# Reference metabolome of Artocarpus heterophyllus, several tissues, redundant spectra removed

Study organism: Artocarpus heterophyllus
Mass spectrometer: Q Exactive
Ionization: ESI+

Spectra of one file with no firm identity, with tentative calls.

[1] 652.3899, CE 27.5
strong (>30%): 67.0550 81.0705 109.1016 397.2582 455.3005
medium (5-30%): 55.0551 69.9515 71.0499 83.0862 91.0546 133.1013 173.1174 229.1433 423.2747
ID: Small ions: 173.1174 C9H17O3+, 133.1013 C10H13+, 109.1016 C8H13+, 91.0546 C7H7+.

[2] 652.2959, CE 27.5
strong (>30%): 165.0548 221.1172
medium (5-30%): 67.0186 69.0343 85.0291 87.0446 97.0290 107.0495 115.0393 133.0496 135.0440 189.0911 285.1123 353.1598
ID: Best ion formula, uncertain: C32H46NO13+.
Annotated peaks: 353.1598 C18H25O7+; 285.1123 C17H17O4+; 221.1172 C13H17O3+; 189.0911 C12H13O2+; 165.0548 C9H9O3+; 135.0440 C8H7O2+; 133.0496 C5H9O4+; 115.0393 C5H7O3+; 107.0495 C7H7O+; 97.0290 C5H5O2+; 87.0446 C4H7O2+; 85.0291 C4H5O2+; 69.0343 C4H5O+; 67.0186 C4H3O+

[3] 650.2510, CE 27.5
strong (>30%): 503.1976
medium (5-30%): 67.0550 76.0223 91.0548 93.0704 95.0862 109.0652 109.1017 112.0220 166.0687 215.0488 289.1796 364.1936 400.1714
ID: Small ions: 109.1017 C8H13+, 109.0652 C7H9O+, 95.0862 C7H11+, 93.0704 C7H9+, 91.0548 C7H7+.

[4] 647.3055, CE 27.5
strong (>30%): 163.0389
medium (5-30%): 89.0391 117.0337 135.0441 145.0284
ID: Tentative formulas, best first: C34H47O12+, score 0.78. If right, neutral C34H46O12, [M+H]+. If C34H47O12+: fragment formulas: 163.0389 C9H7O3+, 145.0284 C9H5O2+, 135.0441 C8H7O2+, 117.0337 C8H5O+, 89.0391 C7H5+.

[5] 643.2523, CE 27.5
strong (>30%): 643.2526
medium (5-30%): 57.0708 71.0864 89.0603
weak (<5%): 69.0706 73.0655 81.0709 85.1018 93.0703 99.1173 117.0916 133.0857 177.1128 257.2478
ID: Small ions: 117.0916 C6H13O2+, 99.1173 C7H15+, 93.0703 C7H9+, 89.0603 C4H9O2+, 85.1018 C6H13+.

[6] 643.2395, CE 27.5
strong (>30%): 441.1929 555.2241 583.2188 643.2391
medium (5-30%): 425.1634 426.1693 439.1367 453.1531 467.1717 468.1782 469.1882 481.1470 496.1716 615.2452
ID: Ion C34H35N4O9+, likely [M+H]+ of C34H34N4O9; structure open.
Annotated peaks: 643.2391 precursor; 615.2452 C33H35N4O8+ (loss of CO); 583.2188 C32H31N4O7+ (loss of C2H4O2); 555.2241 C31H31N4O6+ (loss of C3H4O3); 496.1716 C25H26N3O8+ (loss of C9H9NO); 469.1882 C27H25N4O4+ (loss of C7H10O5); 468.1782 C24H26N3O7+ (loss of C10H9NO2); 453.1531 C23H23N3O7+•; 425.1634 C27H23NO4+•

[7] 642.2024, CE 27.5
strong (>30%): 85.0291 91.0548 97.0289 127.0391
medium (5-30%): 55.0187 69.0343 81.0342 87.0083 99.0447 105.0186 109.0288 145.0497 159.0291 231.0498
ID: Ion C28H36NO16+, likely [M+NH4]+ of C28H32O16; structure open.
Annotated peaks: 231.0498 C9H11O7+; 159.0291 C6H7O5+; 145.0497 C6H9O4+; 127.0391 C6H7O3+; 109.0288 C6H5O2+; 105.0186 C3H5O4+; 99.0447 C5H7O2+; 97.0289 C5H5O2+; 91.0548 C7H7+; 87.0083 C3H3O3+; 85.0291 C4H5O2+; 81.0342 C5H5O+; 69.0343 C4H5O+; 55.0187 C3H3O+

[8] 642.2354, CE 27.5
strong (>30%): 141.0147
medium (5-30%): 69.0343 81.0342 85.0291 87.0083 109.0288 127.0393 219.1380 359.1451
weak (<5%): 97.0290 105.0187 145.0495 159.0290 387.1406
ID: Tentative formulas, best first: C24H40N3O17+, score 0.77. If right, neutral C24H39N3O17, [M+H]+. If C24H40N3O17+: main product ions: 359.1451 C15H23N2O8+, 219.1380 C14H19O2+, 127.0393 C6H7O3+, 109.0288 C6H5O2+, 97.0290 C5H5O2+, 87.0083 C3H3O3+, 85.0291 C4H5O2+, 81.0342 C5H5O+, 69.0343 C4H5O+.

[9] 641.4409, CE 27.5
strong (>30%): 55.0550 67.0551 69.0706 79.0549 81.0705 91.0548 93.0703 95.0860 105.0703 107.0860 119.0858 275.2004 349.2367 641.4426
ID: Ion C39H61O7+, likely [M+H]+ of C39H60O7; structure open.
Annotated peaks: 641.4426 precursor; 275.2004 C18H27O2+; 119.0858 C9H11+; 107.0860 C8H11+; 105.0703 C8H9+; 95.0860 C7H11+; 93.0703 C7H9+; 91.0548 C7H7+; 81.0705 C6H9+; 79.0549 C6H7+; 69.0706 C5H9+; 67.0551 C5H7+; 55.0550 C4H7+
Candidates for C39H60O7 [M+H]+, with the chance of each: CCC=CCC1C(=O)C=CC1CCCCCCCC(=O)OCC(CO)OC(=O)CCCCCCCC1C=CC(=O)C1CC=CCC (in silico): 0.13; CCC=CCC1C(=O)C=CC1CCCCCCCC(=O)OCC(O)COC(=O)CCCCCCCC1C=CC(=O)C1CC=CCC (in silico): 0.04; other: 0.83

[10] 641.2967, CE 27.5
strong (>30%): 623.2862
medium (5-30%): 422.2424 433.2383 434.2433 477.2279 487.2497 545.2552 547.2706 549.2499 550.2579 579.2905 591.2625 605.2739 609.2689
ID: Ion C36H41N4O7+, likely [M+H]+ of C36H40N4O7; structure open. Likely class: Tetrapyrroles and derivatives.
Annotated peaks: 623.2862 C36H39N4O6+ (loss of H2O); 591.2625 C35H35N4O5+ (loss of CH6O2); 550.2579 C33H34N4O4+•; 549.2499 C33H33N4O4+ (loss of C3H8O3); 477.2279 C29H33O6+ (loss of C7H8N4O)

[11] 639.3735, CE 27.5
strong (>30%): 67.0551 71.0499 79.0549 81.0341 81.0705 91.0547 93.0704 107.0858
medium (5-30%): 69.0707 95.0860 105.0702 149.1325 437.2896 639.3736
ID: Small ions: 149.1325 C11H17+, 107.0858 C8H11+, 105.0702 C8H9+, 95.0860 C7H11+, 93.0704 C7H9+, 91.0547 C7H7+.

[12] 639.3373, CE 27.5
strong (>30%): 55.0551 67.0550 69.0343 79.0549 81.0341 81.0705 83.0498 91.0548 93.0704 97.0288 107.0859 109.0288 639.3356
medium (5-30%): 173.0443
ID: Small ions: 109.0288 C6H5O2+, 107.0859 C8H11+, 97.0288 C5H5O2+, 93.0704 C7H9+, 91.0548 C7H7+, 83.0498 C5H7O+.

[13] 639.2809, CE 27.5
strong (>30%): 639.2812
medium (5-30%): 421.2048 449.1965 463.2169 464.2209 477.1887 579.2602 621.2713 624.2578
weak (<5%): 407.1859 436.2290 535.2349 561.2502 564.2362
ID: Ion C36H39N4O7+, likely [M+H]+ of C36H38N4O7; structure open. Likely class: Tetrapyrroles and derivatives.
Annotated peaks: 639.2812 precursor; 624.2578 C35H36N4O7+•; 621.2713 C36H37N4O6+ (loss of H2O); 579.2602 C34H35N4O5+ (loss of C2H4O2); 564.2362 C33H32N4O5+•; 561.2502 C34H33N4O4+ (loss of C2H6O3); 535.2349 C32H31N4O4+ (loss of C4H8O3); 463.2169 C34H27N2+ (loss of C2H12N2O7); 449.1965 C27H29O6+ (loss of C9H10N4O); 436.2290 C30H30NO2+; 421.2048 C29H27NO2+•; 407.1859 C25H27O5+

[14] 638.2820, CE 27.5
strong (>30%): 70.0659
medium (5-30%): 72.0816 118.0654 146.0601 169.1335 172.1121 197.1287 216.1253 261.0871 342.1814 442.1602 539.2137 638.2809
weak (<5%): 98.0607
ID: Best ion formula, uncertain: C32H40N5O9+.
Annotated peaks: 638.2809 precursor; 539.2137 C27H31N4O8+ (loss of C5H9NO); 342.1814 C19H24N3O3+; 261.0871 C13H13N2O4+; 216.1253 C11H14N5+; 197.1287 C10H17N2O2+; 172.1121 C12H14N+; 169.1335 C9H17N2O+; 146.0601 C9H8NO+; 118.0654 C8H8N+; 98.0607 C5H8NO+; 72.0816 C4H10N+; 70.0659 C4H8N+

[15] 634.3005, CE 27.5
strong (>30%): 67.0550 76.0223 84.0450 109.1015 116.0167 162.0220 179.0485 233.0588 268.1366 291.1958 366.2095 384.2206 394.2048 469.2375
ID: Ion C28H48N3O11S+, likely [M+H]+ of C28H47N3O11S; structure open. Likely class: Carboxylic acids and derivatives.
Annotated peaks: 469.2375 C23H37N2O6S+ (loss of C5H11NO5); 394.2048 C21H32NO4S+; 384.2206 C20H34NO4S+; 366.2095 C20H32NO3S+; 291.1958 C18H27O3+; 268.1366 C14H22NO2S+; 179.0485 C5H11N2O3S+; 162.0220 C5H8NO3S+; 116.0167 C4H6NOS+; 109.1015 C8H13+; 84.0450 C4H6NO+; 76.0223 C2H6NS+; 67.0550 C5H7+

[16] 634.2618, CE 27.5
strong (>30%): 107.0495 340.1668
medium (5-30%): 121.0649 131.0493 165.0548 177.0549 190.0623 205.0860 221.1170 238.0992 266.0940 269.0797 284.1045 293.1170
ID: Small ions: 121.0649 C8H9O+, 107.0495 C7H7O+. Tentative formulas, best first: C28H45NO13P+, score 0.27.

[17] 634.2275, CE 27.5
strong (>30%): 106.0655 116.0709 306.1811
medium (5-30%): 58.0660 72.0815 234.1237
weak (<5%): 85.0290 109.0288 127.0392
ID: Small ions: 116.0709 C5H10NO2+, 106.0655 C7H8N+.

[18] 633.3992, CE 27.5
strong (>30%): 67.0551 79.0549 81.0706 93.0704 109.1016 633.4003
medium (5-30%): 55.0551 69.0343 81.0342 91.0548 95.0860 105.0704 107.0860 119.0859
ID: Small ions: 119.0859 C9H11+, 109.1016 C8H13+, 107.0860 C8H11+, 105.0704 C8H9+, 95.0860 C7H11+, 93.0704 C7H9+, 91.0548 C7H7+.

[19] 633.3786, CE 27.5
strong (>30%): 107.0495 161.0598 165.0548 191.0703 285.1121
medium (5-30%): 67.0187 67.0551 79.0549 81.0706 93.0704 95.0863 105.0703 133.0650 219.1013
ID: Best ion formula, uncertain: C39H53O7+.
Annotated peaks: 285.1121 C17H17O4+; 219.1013 C13H15O3+; 191.0703 C11H11O3+; 165.0548 C9H9O3+; 161.0598 C10H9O2+; 133.0650 C9H9O+; 107.0495 C7H7O+; 105.0703 C8H9+; 95.0863 C7H11+; 93.0704 C7H9+; 81.0706 C6H9+; 79.0549 C6H7+; 67.0551 C5H7+; 67.0187 C4H3O+

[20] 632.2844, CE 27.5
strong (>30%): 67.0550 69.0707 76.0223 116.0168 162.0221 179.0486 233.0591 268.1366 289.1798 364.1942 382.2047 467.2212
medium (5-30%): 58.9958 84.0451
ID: No confident match or formula.

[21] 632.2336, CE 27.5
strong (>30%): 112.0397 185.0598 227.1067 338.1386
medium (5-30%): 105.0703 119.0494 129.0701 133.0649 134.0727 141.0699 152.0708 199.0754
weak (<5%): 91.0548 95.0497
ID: Best ion formula, uncertain: C31H38NO13+.
Annotated peaks: 338.1386 C20H20NO4+; 227.1067 C15H15O2+; 199.0754 C13H11O2+; 185.0598 C12H9O2+; 152.0708 C8H10NO2+; 141.0699 C11H9+; 134.0727 C9H10O+•; 133.0649 C9H9O+; 129.0701 C10H9+; 119.0494 C8H7O+; 112.0397 C5H6NO2+; 105.0703 C8H9+; 95.0497 C6H7O+; 91.0548 C7H7+

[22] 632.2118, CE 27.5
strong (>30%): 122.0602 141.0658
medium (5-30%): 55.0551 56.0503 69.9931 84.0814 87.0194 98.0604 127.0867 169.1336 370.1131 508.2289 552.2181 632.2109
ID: Small ions: 169.1336 C9H17N2O+, 141.0658 C6H9N2O2+, 127.0867 C6H11N2O+, 122.0602 C7H8NO+, 98.0604 C5H8NO+, 84.0814 C5H10N+.

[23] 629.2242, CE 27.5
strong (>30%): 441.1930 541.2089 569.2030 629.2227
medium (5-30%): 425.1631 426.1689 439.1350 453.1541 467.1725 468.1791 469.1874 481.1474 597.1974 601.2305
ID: Best ion formula, uncertain: C33H33N4O9+.
Annotated peaks: 629.2227 precursor; 601.2305 C32H33N4O8+ (loss of CO); 597.1974 C32H29N4O8+ (loss of CH4O); 569.2030 C31H29N4O7+ (loss of C2H4O2); 541.2089 C30H29N4O6+ (loss of C3H4O3); 467.1725 C27H23N4O4+ (loss of C6H10O5); 439.1350 C31H19O3+ (loss of C2H14N4O6); 425.1631 C27H23NO4+•

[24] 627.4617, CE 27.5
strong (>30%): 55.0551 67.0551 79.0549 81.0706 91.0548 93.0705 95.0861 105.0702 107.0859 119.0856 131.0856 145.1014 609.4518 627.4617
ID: Best ion formula, uncertain: C39H63O6+.
Annotated peaks: 627.4617 precursor; 609.4518 C39H61O5+ (loss of H2O); 145.1014 C11H13+; 131.0856 C10H11+; 119.0856 C9H11+; 107.0859 C8H11+; 105.0702 C8H9+; 95.0861 C7H11+; 93.0705 C7H9+; 91.0548 C7H7+; 81.0706 C6H9+; 79.0549 C6H7+; 67.0551 C5H7+; 55.0551 C4H7+

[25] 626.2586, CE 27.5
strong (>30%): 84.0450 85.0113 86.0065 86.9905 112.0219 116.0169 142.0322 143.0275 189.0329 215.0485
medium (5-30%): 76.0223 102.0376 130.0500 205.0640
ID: Small ions: 130.0500 C5H8NO3+, 84.0450 C4H6NO+.

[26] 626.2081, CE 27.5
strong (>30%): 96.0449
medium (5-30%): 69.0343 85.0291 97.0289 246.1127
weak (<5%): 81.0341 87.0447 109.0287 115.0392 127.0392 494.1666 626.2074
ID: Best ion formula, uncertain: C28H36NO15+.
Annotated peaks: 626.2074 precursor; 494.1666 C23H28NO11+ (loss of C5H8O4); 246.1127 C14H16NO3+; 127.0392 C6H7O3+; 115.0392 C5H7O3+; 97.0289 C5H5O2+; 96.0449 C5H6NO+; 87.0447 C4H7O2+; 85.0291 C4H5O2+; 69.0343 C4H5O+

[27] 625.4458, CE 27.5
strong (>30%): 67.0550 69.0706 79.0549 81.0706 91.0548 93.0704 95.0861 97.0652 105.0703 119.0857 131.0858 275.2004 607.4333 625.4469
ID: Best ion formula, uncertain: C39H61O6+.
Annotated peaks: 625.4469 precursor; 275.2004 C18H27O2+; 131.0858 C10H11+; 119.0857 C9H11+; 105.0703 C8H9+; 97.0652 C6H9O+; 95.0861 C7H11+; 93.0704 C7H9+; 91.0548 C7H7+; 81.0706 C6H9+; 79.0549 C6H7+; 69.0706 C5H9+; 67.0550 C5H7+

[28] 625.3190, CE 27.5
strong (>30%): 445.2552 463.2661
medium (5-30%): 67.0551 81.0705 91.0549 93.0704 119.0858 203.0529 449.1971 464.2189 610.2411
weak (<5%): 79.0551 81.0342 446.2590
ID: Ion C30H50NaO12+, likely [M+Na]+ of C30H50O12; structure open.

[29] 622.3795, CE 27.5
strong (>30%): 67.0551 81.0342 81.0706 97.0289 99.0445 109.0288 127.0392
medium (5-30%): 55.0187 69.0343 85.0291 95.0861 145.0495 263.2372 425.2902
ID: Tentatively CCCCCC=CCC=CCCCCCCCC(=O)OCC1OC(OC2OC(CO)C(O)C(O)C2O)C(O)C(O)C1O or a related isomer (C30H52O12, [M+NH4]+).
Annotated peaks: 425.2902 C24H41O6+ (loss of C6H15NO6); 263.2372 C18H31O+; 145.0495 C6H9O4+; 127.0392 C6H7O3+; 109.0288 C6H5O2+; 99.0445 C5H7O2+; 97.0289 C5H5O2+; 95.0861 C7H11+; 85.0291 C4H5O2+; 81.0706 C6H9+; 81.0342 C5H5O+; 69.0343 C4H5O+; 67.0551 C5H7+; 55.0187 C3H3O+
Candidates for C30H52O12 [M+NH4]+, with the chance of each: CCCCCC=CCC=CCCCCCCCC(=O)OCC1(OC2OC(CO)C(O)C(O)C2O)OC(CO)C(O)C1O: 0.06; CCCCCC=CCC=CCCCCCCCC(=O)OCC1OC(OC2(CO)OC(CO)C(O)C2O)C(O)C(O)C1O: 0.06; CCCCCC=CCC=CCCCCCCCC(=O)OCC1OC(CO)(OC2OC(CO)C(O)C(O)C2O)C(O)C1O: 0.03; CCCCCC=CCC=CCCCCCCCC(=O)OCC1OC(OC2OC(CO)C(O)C(O)C2O)C(O)C(O)C1O: 0.03; other: 0.82
